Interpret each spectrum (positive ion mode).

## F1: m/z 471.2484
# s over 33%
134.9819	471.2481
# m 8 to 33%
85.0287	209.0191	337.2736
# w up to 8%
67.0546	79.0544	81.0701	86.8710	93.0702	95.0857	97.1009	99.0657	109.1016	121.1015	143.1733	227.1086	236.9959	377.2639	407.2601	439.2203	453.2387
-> Tentatively CCCCCC=CCC=CCCCCCCCC(=O)OCC(O)COP(=O)(O)OC or a related isomer (C22H41O7P, [M+Na]+). Likely class: Glycerophospholipids. tR 6.7 min.
Chance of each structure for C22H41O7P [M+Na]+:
CCCCCC=CCC=CCCCCCCCC(=O)OCC(O)COP(=O)(O)OC (0.52)
CCCCCC=CCC=CCCCCCCCC(=O)OC(CO)COP(=O)(O)OC (in silico) (0.06)
other (0.42)
Peak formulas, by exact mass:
67.0546: C5H7+
79.0544: C6H7+
81.0701: C6H9+
85.0287: C4H5O2+
95.0857: C7H11+
109.1016: C8H13+
121.1015: C9H13+
134.9819: CH5NaO4P+
209.0191: C4H11NaO6P+
337.2736: C21H37O3+ (CH4NaO4P lost)
453.2387: C22H39NaO6P+ (H2O lost)
471.2481: C22H41NaO7P+ precursor

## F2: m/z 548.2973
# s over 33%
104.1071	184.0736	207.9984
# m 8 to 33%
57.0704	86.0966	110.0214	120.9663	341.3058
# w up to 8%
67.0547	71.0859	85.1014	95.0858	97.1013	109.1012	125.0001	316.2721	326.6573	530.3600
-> Likely the lipid LPS 18:0 (C24H48NO9P, [M+Na]+). tR 6.7 min.
Peak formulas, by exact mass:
57.0704: C4H9+
71.0859: C5H11+
85.1014: C6H13+
86.0966: C5H12N+
95.0858: C7H11+
104.1071: C5H14NO+
110.0214: C3H5NNaO2+
207.9984: C3H8NNaO6P+
341.3058: C21H41O3+

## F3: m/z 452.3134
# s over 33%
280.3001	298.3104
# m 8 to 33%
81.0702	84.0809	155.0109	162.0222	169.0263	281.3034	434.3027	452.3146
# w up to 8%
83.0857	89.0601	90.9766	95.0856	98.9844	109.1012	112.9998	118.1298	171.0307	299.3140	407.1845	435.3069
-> A weak lead: LPE O-17:1, C22H46NO6P, [M+H]+. tR 6.7 min.
Peak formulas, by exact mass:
81.0702: C6H9+
84.0809: C5H10N+
95.0856: C7H11+
109.1012: C8H13+
112.9998: CH6O4P+
155.0109: C3H8O5P+
169.0263: C4H10O5P+
280.3001: C19H38N+ (C3H9O6P lost)
298.3104: C19H40NO+ (C3H7O5P lost)
434.3027: C22H45NO5P+ (H2O lost)
452.3146: C22H47NO6P+ precursor

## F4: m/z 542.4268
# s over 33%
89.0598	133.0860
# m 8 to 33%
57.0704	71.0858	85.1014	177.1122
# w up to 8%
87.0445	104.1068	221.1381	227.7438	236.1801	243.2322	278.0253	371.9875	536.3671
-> Tentatively CCCCCCCCCCCOCCOCCOCCOCCOCCOCCOCCOCCO or a related isomer (C27H56O9, [M+NH4]+). Likely class: Organooxygen compounds. tR 6.7 min.
Chance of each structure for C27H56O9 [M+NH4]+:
CCCCCCCCCCCOCCOCCOCCOCCOCCOCCOCCOCCO (0.59)
other (0.41)
Peak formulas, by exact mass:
57.0704: C4H9+
71.0858: C5H11+
85.1014: C6H13+
87.0445: C4H7O2+
89.0598: C4H9O2+
133.0860: C6H13O3+
177.1122: C8H17O4+
221.1381: C10H21O5+
243.2322: C15H31O2+

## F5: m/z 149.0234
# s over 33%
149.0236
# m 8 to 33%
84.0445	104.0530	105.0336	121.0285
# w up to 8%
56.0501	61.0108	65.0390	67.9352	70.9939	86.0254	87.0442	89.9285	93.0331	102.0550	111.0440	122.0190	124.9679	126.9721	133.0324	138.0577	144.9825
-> Ion formula C8H5O3+; adduct and structure open. This scan alone may not settle the call. tR 6.7 min.
Peak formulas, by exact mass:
65.0390: C5H5+ (C3O3 lost)
93.0331: C6H5O+ (C2O2 lost)
105.0336: C7H5O+ (CO2 lost)
121.0285: C7H5O2+ (CO lost)
149.0236: C8H5O3+ precursor

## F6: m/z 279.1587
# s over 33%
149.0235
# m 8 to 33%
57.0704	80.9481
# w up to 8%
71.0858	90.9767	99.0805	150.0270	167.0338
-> Tentative formulas, best first: C16H23O4+ (score 0.78, explains 71%). If right, neutral C16H22O4, [M+H]+. If C16H23O4+: fragments: 149.0235 C8H5O3+, 57.0704 C4H9+. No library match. tR 6.7 min.

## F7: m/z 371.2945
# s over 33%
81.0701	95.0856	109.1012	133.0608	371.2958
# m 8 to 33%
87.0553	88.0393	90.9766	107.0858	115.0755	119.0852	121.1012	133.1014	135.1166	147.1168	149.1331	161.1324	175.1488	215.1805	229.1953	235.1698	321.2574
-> Ion formula C25H39O2+; adduct and structure open. Likely class: Steroids and steroid derivatives. tR 6.7 min.
Peak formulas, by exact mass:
81.0701: C6H9+
95.0856: C7H11+
107.0858: C8H11+
109.1012: C8H13+
115.0755: C6H11O2+
119.0852: C9H11+
121.1012: C9H13+
133.1014: C10H13+
135.1166: C10H15+
147.1168: C11H15+
149.1331: C11H17+
161.1324: C12H17+
175.1488: C13H19+ (C12H20O2 lost)
215.1805: C16H23+ (C9H16O2 lost)
229.1953: C17H25+ (C8H14O2 lost)
235.1698: C15H23O2+ (C10H16 lost)
321.2574: C24H33+ (CH6O2 lost)
371.2958: C25H39O2+ precursor

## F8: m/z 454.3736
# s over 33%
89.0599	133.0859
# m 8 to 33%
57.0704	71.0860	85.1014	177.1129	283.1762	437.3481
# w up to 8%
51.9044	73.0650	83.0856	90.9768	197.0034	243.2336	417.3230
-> Tentatively CCCCCCCCCCCOCCOCCOCCOCCOCCOCCO or a related isomer (C23H48O7, [M+NH4]+). Likely class: Organooxygen compounds. tR 6.7 min.
Chance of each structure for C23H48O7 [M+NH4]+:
CCCCCCCCCCCOCCOCCOCCOCCOCCOCCO (0.67)
other (0.33)
Peak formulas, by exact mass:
57.0704: C4H9+
71.0860: C5H11+
73.0650: C4H9O+
83.0856: C6H11+
85.1014: C6H13+
89.0599: C4H9O2+
133.0859: C6H13O3+
177.1129: C8H17O4+
283.1762: C12H27O7+ (C11H25N lost)
437.3481: C23H49O7+ (NH3 lost)
